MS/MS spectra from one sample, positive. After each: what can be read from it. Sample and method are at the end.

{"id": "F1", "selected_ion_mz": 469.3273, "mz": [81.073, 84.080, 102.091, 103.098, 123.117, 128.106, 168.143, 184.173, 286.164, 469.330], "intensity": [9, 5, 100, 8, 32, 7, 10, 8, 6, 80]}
Best ion formula, uncertain: C25H45N2O6+. Elutes at 223 s.
Assigned peaks: 469.330 = C25H45N2O6+ precursor; 286.164 = C14H24NO5+; 123.117 = C9H15+; 102.091 = C5H12NO+

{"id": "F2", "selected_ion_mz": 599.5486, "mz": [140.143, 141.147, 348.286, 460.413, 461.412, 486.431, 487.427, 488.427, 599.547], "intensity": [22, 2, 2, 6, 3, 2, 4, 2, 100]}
C35H67N8+; most likely C35H66N8 as [M+H]+. No structure assigned. Class: Organonitrogen compounds. Elutes at 240 s.
Assigned peaks: 599.547 = C35H67N8+ precursor; 487.427 = C27H51N8+; 486.431 = C28H52N7+; 460.413 = C26H50N7+; 348.286 = C18H34N7+; 140.143 = C9H18N+
Ranked candidates for C35H66N8 [M+H]+: 0.25 CC(C)(C)CC(C)(C)Nc1nc2nc(n1)N(C1CC(C)(C)NC(C)(C)C1)CCCCCCN2C1CC(C)(C)NC(C)(C)C1; 0.06 Cc1nc(NC2CCCCC2)nc(N(CCCCCCN(C)C2CC(C)(C)NC(C)(C)C2)C2CC(C)(C)NC(C)(C)C2)n1; 0.69 none of these

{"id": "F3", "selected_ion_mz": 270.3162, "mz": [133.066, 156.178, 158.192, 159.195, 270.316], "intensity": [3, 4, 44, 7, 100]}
Best ion formula, uncertain: C18H40N+. This scan alone may not settle the call. Elutes at 365 s.

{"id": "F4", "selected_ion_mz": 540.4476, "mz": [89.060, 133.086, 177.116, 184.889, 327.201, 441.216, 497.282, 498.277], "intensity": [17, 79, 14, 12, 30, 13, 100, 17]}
Best ion formula, uncertain: C28H62NO8+. Much of the strong signal is not assigned to this ion. Elutes at 475 s.

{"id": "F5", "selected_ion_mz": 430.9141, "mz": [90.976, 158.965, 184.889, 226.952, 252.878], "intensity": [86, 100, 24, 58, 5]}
Reads as salt cluster ion (C6H6O12Na7+). Elutes at 582 s.

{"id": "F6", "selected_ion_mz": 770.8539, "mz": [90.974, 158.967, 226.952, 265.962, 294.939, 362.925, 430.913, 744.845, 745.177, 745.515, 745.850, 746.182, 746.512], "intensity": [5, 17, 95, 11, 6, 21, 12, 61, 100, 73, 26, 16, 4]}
Reads as salt cluster ion (C11H7O18F6Na10+). This scan alone may not settle the call. Elutes at 607 s.

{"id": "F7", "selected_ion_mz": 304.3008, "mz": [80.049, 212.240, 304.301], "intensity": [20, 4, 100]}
Tentatively Cetylpyridinium, CCCCCCCCCCCCCCCC[n+]1ccccc1 or a related isomer (C21H38N, [M]+). Class: Pyridines and derivatives. Elutes at 720 s.
Assigned peaks: 304.301 = C21H38N+ precursor; 80.049 = C5H6N+
Ranked candidates for C21H38N [M]+: 0.66 Cetylpyridinium, CCCCCCCCCCCCCCCC[n+]1ccccc1; 0.06 Benzododecinium, CCCCCCCCCCCC[N+](C)(C)Cc1ccccc1; 0.28 none of these

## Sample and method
Species: Mus musculus
MS platform: impact
Preparation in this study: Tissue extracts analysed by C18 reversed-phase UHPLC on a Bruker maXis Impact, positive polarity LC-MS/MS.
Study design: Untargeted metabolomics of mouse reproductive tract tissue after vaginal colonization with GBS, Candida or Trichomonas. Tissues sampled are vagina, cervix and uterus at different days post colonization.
Sample: method: C18 RP-UHPLC positive maXis Impact; material: vagina; treatment: GBS colonization
